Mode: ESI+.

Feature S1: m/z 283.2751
283.275 (1000)[precursor] 254.248 (654)[C16H32NO+ (CH3N lost)] 252.233 (8) 240.233 (596)[C15H30NO+ (C2H5N lost)] 238.217 (9) 214.216 (23) 101.108 (50)[C5H13N2+]
Call: C17H35N2O+; most likely C17H34N2O as [M+H]+. No structure assigned. (p = 0.88). Eluted at 5.1 min.
Structure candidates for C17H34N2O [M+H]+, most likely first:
- 1-(1,4-diazepan-1-yl)dodecan-1-one, CCCCCCCCCCCC(=O)N1CCCNCC1, p=10%
- N-methyl-N-pyrrolidin-3-yldodecanamide, CCCCCCCCCCCC(=O)N(C)C1CCNC1, p=4%
- none of these, p=86%

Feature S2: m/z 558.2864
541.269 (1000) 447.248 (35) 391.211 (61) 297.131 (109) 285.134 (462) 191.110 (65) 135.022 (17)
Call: Composition C34H40NO6+; not identified further. A better scan would help confirm this. Much of the strong signal is not assigned to this ion. Eluted at 5.2 min.

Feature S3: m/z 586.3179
569.291 (329)[C36H41O6+ (NH3 lost)] 475.248 (83)[C30H35O5+] 457.237 (14) 419.222 (122)[C27H31O4+] 325.180 (266)[C21H25O3+] 285.149 (209)[C18H21O3+] 267.139 (15) 191.107 (368)[C12H15O2+] 173.096 (78)[C12H13O+] 161.097 (12) 151.076 (11) 135.081 (1000)[C9H11O+] 133.065 (63)[C9H9O+] 107.050 (28)
Call: [M+NH4]+ of C36H40O6; best candidate, uncertain: CC(C)(c1ccc(O)cc1)c1ccc(OCC(O)COc2ccc(C(C)(C)c3ccc(OCC4CO4)cc3)cc2)cc1. (p = 0.57). Eluted at 5.2 min.
Structure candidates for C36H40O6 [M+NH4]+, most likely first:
- CC(C)(c1ccc(O)cc1)c1ccc(OCC(O)COc2ccc(C(C)(C)c3ccc(OCC4CO4)cc3)cc2)cc1, p=57%
- CC1(C)c2ccc(cc2)OCC(O)COc2ccc(cc2)C(C)(C)c2ccc(cc2)OCC(O)COc2ccc1cc2, p=12%
- none of these, p=31%

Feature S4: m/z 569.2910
569.286 (27)[precursor] 431.325 (76) 430.325 (15) 429.320 (94) 325.181 (235)[C21H25O3+] 285.149 (256)[C18H21O3+] 191.107 (36) 173.096 (94)[C12H13O+] 161.097 (20) 147.081 (14) 135.081 (1000)[C9H11O+] 133.065 (92)[C9H9O+] 107.049 (52)[C7H7O+]
Call: Tentatively CC(C)(c1ccc(O)cc1)c1ccc(OCC(O)COc2ccc(C(C)(C)c3ccc(OCC4CO4)cc3)cc2)cc1 or a related isomer (C36H40O6, [M+H]+). Class: Benzene and substituted derivatives. (p = 0.51). Eluted at 5.3 min.
Structure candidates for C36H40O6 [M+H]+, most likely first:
- CC1(C)c2ccc(cc2)OCC(O)COc2ccc(cc2)C(C)(C)c2ccc(cc2)OCC(O)COc2ccc1cc2, p=30%
- CC(C)(c1ccc(O)cc1)c1ccc(OCC(O)COc2ccc(C(C)(C)c3ccc(OCC4CO4)cc3)cc2)cc1, p=25%
- none of these, p=45%

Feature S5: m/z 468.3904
461.344 (28) 451.363 (89)[C24H51O7+ (NH3 lost)] 412.154 (36) 337.300 (29) 301.275 (28) 283.177 (140)[C12H27O7+] 263.291 (27) 262.185 (25) 257.250 (52) 255.986 (30) 215.838 (30) 206.883 (26) 203.241 (29) 195.124 (50)[C8H19O5+] 177.951 (29) 177.113 (235) 150.160 (31) 135.062 (27) 133.086 (1000) 117.091 (53)[C6H13O2+] 103.089 (24) 102.128 (88)
Call: Tentatively Hexaethylene glycol monododecyl ether, CCCCCCCCCCCCOCCOCCOCCOCCOCCOCCO or a related isomer (C24H50O7, [M+NH4]+). Class: Organooxygen compounds. (p = 0.52). Eluted at 5.3 min.
Structure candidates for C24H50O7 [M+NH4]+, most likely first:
- Hexaethylene glycol monododecyl ether, CCCCCCCCCCCCOCCOCCOCCOCCOCCOCCO, p=33%
- none of these, p=67%

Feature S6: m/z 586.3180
569.291 (649)[C36H41O6+ (NH3 lost)] 457.238 (30) 419.222 (103)[C27H31O4+] 327.196 (12) 325.180 (518)[C21H25O3+] 285.149 (491)[C18H21O3+] 267.138 (13) 191.107 (56)[C12H15O2+] 173.096 (124)[C12H13O+] 147.081 (11) 135.081 (1000)[C9H11O+] 133.065 (169)[C9H9O+] 107.049 (23)
Call: Tentatively CC(C)(c1ccc(O)cc1)c1ccc(OCC(O)COc2ccc(C(C)(C)c3ccc(OCC4CO4)cc3)cc2)cc1 or a related isomer (C36H40O6, [M+NH4]+). (p = 0.50). Eluted at 5.4 min.
Structure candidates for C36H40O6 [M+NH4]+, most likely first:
- CC(C)(c1ccc(O)cc1)c1ccc(OCC(O)COc2ccc(C(C)(C)c3ccc(OCC4CO4)cc3)cc2)cc1, p=39%
- CC1(C)c2ccc(cc2)OCC(O)COc2ccc(cc2)C(C)(C)c2ccc(cc2)OCC(O)COc2ccc1cc2, p=32%
- none of these, p=29%

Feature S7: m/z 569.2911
569.287 (27)[precursor] 457.241 (11) 431.326 (126) 430.323 (30) 429.320 (164) 325.181 (230)[C21H25O3+] 285.149 (242)[C18H21O3+] 191.107 (27) 173.097 (118)[C12H13O+] 147.081 (14) 135.081 (1000)[C9H11O+] 133.065 (98)[C9H9O+] 107.049 (45)[C7H7O+]
Call: Tentatively CC(C)(c1ccc(O)cc1)c1ccc(OCC(O)COc2ccc(C(C)(C)c3ccc(OCC4CO4)cc3)cc2)cc1 or a related isomer (C36H40O6, [M+H]+). (p = 0.51). Eluted at 5.5 min.
Structure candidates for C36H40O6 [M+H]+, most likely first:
- CC1(C)c2ccc(cc2)OCC(O)COc2ccc(cc2)C(C)(C)c2ccc(cc2)OCC(O)COc2ccc1cc2, p=30%
- CC(C)(c1ccc(O)cc1)c1ccc(OCC(O)COc2ccc(C(C)(C)c3ccc(OCC4CO4)cc3)cc2)cc1, p=25%
- none of these, p=45%

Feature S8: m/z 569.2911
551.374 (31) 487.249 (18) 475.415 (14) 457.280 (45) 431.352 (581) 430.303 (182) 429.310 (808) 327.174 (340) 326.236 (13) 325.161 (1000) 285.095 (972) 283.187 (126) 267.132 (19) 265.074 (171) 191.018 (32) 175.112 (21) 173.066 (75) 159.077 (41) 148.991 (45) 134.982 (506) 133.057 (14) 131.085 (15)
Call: Tentative composition C36H41O6+. A better scan would help confirm this. Much of the strong signal is not assigned to this ion. Eluted at 5.5 min.

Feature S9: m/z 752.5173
321.244 (57)[C20H33O3+] 303.232 (28) 277.217 (781)[C18H29O2+] 275.238 (35) 259.207 (85)[C18H27O+] 235.134 (29) 233.191 (529)[C16H25O+] 221.139 (35) 211.133 (39) 209.118 (77)[C12H17O3+] 193.123 (29) 191.107 (61)[C12H15O2+] 177.113 (236)[C8H17O4+] 175.097 (59)[C8H15O4+] 165.092 (211)[C10H13O2+] 163.112 (25) 149.097 (55)[C10H13O+] 147.081 (149)[C10H11O+] 133.086 (1000)[C6H13O3+] 131.071 (94)[C6H11O3+] 121.065 (175)[C8H9O+] 117.091 (29)
Call: Tentatively CC(C)(C)CC(C)(C)c1ccc(OCCOCCOCCOCCOCCOCCOCCOCCOCCOCCOCCOCCO)cc1 or a related isomer (C38H70O13, [M+NH4]+). (p = 0.51). Eluted at 5.6 min.
Structure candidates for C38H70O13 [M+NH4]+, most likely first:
- CC(C)(C)CC(C)(C)c1ccc(OCCOCCOCCOCCOCCOCCOCCOCCOCCOCCOCCOCCO)cc1, p=42%
- CCCCCCCCc1ccc(OCCOCCOCCOCCOCCOCCOCCOCCOCCOCCOCCOCCO)cc1, p=17%
- none of these, p=41%

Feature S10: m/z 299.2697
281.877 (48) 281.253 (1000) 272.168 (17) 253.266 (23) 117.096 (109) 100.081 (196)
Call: Composition C17H35N2O2+; not identified further. A better scan would help confirm this. Much of the strong signal is not assigned to this ion. Eluted at 5.8 min.

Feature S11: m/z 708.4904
691.469 (32) 497.981 (31) 321.243 (52)[C20H33O3+] 277.217 (837)[C18H29O2+] 275.237 (48)[C19H31O+] 259.206 (85)[C18H27O+] 233.191 (592)[C16H25O+] 230.248 (198)[C14H32NO+] 211.133 (54)[C12H19O3+] 209.118 (97)[C12H17O3+] 191.107 (78)[C12H15O2+] 177.113 (329)[C8H17O4+] 175.098 (63) 167.108 (43)[C10H15O2+] 165.092 (284)[C10H13O2+] 149.097 (52)[C10H13O+] 147.081 (160)[C10H11O+] 133.086 (1000)[C6H13O3+] 131.071 (113)[C6H11O3+] 126.881 (40) 121.065 (208)[C8H9O+] 117.091 (43)[C6H13O2+]
Call: C36H70NO12+; most likely C36H66O12 as [M+NH4]+. No structure assigned. (p = 0.89). Eluted at 5.8 min.
Structure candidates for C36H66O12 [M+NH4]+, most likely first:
- Octoxynol-11, CC(C)(C)CC(C)(C)c1ccc(OCCOCCOCCOCCOCCOCCOCCOCCOCCOCCOCCO)cc1, p=44%
- CCCCCCCCc1ccc(OCCOCCOCCOCCOCCOCCOCCOCCOCCOCCOCCO)cc1, p=20%
- none of these, p=36%

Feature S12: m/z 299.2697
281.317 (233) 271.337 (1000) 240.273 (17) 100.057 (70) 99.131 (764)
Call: Composition C17H35N2O2+; not identified further. A better scan would help confirm this. Much of the strong signal is not assigned to this ion. Eluted at 5.9 min.

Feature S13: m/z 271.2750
271.275 (756)[precursor] 254.249 (169)[C16H32NO+ (NH3 lost)] 240.269 (12) 240.233 (1000)[C15H30NO+ (CH5N lost)]
Call: Tentatively N-[3-(methylamino)propyl]dodecanamide, CCCCCCCCCCCC(=O)NCCCNC or a related isomer (C16H34N2O, [M+H]+). (p = 0.67). Eluted at 5.9 min.
Structure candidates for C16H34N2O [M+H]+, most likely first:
- N-[3-(methylamino)propyl]dodecanamide, CCCCCCCCCCCC(=O)NCCCNC, p=67%
- none of these, p=33%

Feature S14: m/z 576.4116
576.418 (212)[precursor] 559.386 (83)[C30H55O9+ (NH3 lost)] 447.260 (123)[C22H39O9+] 359.206 (36) 321.243 (101) 277.217 (824)[C18H29O2+] 259.206 (70)[C18H27O+] 235.133 (25) 233.191 (413)[C16H25O+] 221.138 (49)[C10H21O5+] 209.118 (168)[C12H17O3+] 191.107 (59)[C12H15O2+] 177.113 (302)[C8H17O4+] 175.098 (29) 167.107 (44)[C10H15O2+] 165.092 (368)[C10H13O2+] 163.112 (29) 149.097 (39) 147.081 (112)[C10H11O+] 133.086 (1000)[C6H13O3+] 131.071 (63)[C6H11O3+] 121.065 (209)[C8H9O+]
Call: [M+NH4]+ of C30H54O9; best candidate, uncertain: Anapoe-X-114, CC(C)(C)CC(C)(C)c1ccc(OCCOCCOCCOCCOCCOCCOCCOCCO)cc1. (p = 0.61). Eluted at 6.1 min.
Structure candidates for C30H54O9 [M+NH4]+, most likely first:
- Anapoe-X-114, CC(C)(C)CC(C)(C)c1ccc(OCCOCCOCCOCCOCCOCCOCCOCCO)cc1, p=61%
- none of these, p=39%

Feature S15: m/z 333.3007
297.291 (35) 285.956 (12) 266.248 (16) 153.951 (10) 151.097 (1000)[C6H15O4+] 133.086 (680) 127.148 (22) 125.133 (12) 113.133 (16) 111.117 (28) 107.071 (116)[C4H11O3+] 99.117 (19) 97.102 (47)[C7H13+]
Call: Tentatively 2-[2-(2-tridecoxyethoxy)ethoxy]ethanol, CCCCCCCCCCCCCOCCOCCOCCO or a related isomer (C19H40O4, [M+H]+). (p = 0.51). Eluted at 6.2 min.
Structure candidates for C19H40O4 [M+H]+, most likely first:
- 2-[2-(2-tridecoxyethoxy)ethoxy]ethanol, CCCCCCCCCCCCCOCCOCCOCCO, p=34%
- 2-[2-[2-(11-methyldodecoxy)ethoxy]ethoxy]ethanol, CC(C)CCCCCCCCCCOCCOCCOCCO, p=8%
- none of these, p=58%

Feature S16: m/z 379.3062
379.304 (15)[precursor] 239.150 (145)[C10H23O6+] 229.217 (30) 195.123 (63)[C8H19O5+] 185.190 (22) 177.113 (157)[C8H17O4+] 151.097 (80)[C6H15O4+] 141.164 (34) 135.102 (18) 133.086 (1000)[C6H13O3+] 117.091 (37) 107.071 (16) 99.117 (32) 97.101 (29)
Call: Tentatively 2-[2-[2-[2-(2-decoxyethoxy)ethoxy]ethoxy]ethoxy]ethanol, CCCCCCCCCCOCCOCCOCCOCCOCCO or a related isomer (C20H42O6, [M+H]+). (p = 0.59). Eluted at 6.3 min.
Structure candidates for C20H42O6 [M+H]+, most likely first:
- 2-[2-[2-[2-(2-decoxyethoxy)ethoxy]ethoxy]ethoxy]ethanol, CCCCCCCCCCOCCOCCOCCOCCOCCO, p=59%
- CCCCCCC(C)CCOCCOCCOCCOCCOCCO, p=3%
- CCCCCC(C)CCCOCCOCCOCCOCCOCCO, p=3%
- none of these, p=35%

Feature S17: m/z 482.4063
465.379 (72)[C25H53O7+ (NH3 lost)] 387.766 (25) 283.175 (180)[C12H27O7+] 271.264 (78) 271.187 (27) 239.150 (68)[C10H23O6+] 227.237 (51)[C15H31O+] 213.995 (25) 195.123 (70)[C8H19O5+] 184.807 (25) 183.212 (80)[C13H27+] 177.113 (293) 133.086 (1000) 125.133 (30) 117.091 (72)[C6H13O2+] 113.133 (24) 102.128 (49) 99.117 (43)[C7H15+] 97.102 (63)[C7H13+]
Call: C25H56NO7+; most likely C25H52O7 as [M+NH4]+. No structure assigned. (p = 0.86). Eluted at 6.3 min.
Structure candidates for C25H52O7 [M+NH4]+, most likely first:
- CCCCCCCCCCCCCOCCOCCOCCOCCOCCOCCO, p=15%
- CCCCCCCCCCCC(C)OCCOCCOCCOCCOCCOCCO (in silico), p=8%
- none of these, p=77%

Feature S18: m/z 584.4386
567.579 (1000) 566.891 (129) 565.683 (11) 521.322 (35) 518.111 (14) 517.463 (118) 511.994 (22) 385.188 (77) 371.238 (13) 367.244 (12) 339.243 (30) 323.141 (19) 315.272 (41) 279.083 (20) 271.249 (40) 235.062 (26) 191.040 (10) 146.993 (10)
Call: Composition C29H62NO10+; not identified further. A better scan would help confirm this. Much of the strong signal is not assigned to this ion. Eluted at 6.4 min.

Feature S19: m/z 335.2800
335.280 (65)[precursor] 229.216 (22) 195.123 (504)[C8H19O5+] 185.191 (22) 177.113 (177) 151.097 (155)[C6H15O4+] 141.164 (43)[C10H21+] 133.086 (1000) 117.091 (18) 107.070 (102)[C4H11O3+] 99.117 (41)[C7H15+] 97.101 (24)
Call: Tentatively 2-[2-[2-(2-decoxyethoxy)ethoxy]ethoxy]ethanol, CCCCCCCCCCOCCOCCOCCOCCO or a related isomer (C18H38O5, [M+H]+). (p = 0.63). Eluted at 6.4 min.
Structure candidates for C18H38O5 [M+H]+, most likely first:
- 2-[2-[2-(2-decoxyethoxy)ethoxy]ethoxy]ethanol, CCCCCCCCCCOCCOCCOCCOCCO, p=63%
- 2-[2-[2-[2-(8-methylnonoxy)ethoxy]ethoxy]ethoxy]ethanol, CC(C)CCCCCCCOCCOCCOCCOCCO, p=5%
- none of these, p=32%

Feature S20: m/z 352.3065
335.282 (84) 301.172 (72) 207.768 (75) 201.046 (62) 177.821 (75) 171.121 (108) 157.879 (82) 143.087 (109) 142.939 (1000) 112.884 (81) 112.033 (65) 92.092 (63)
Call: Tentative composition C18H42NO5+. Another ion of the same compound would help confirm this. Much of the strong signal is not assigned to this ion. Eluted at 6.4 min.

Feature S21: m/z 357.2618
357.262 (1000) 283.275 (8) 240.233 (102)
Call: Composition C18H38NaO5+; not identified further. Another ion of the same compound would help confirm this. Eluted at 6.5 min.

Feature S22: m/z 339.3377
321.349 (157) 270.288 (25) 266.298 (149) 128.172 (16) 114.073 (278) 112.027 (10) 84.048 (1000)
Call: Tentative composition C21H43N2O+. A better scan would help confirm this. Much of the strong signal is not assigned to this ion. Eluted at 7.0 min.

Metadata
Sample origin: Homo sapiens
Mass spectrometer: LTQ Orbitrap Velos
Study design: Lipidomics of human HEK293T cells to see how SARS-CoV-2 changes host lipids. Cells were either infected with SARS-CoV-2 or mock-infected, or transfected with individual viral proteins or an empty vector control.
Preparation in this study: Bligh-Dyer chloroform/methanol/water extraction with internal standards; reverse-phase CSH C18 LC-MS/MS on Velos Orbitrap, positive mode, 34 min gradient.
Time: 48 h
Strain: HEK293T
Treatment: viral protein NSP4 plasmid
Material: cells
Dataset: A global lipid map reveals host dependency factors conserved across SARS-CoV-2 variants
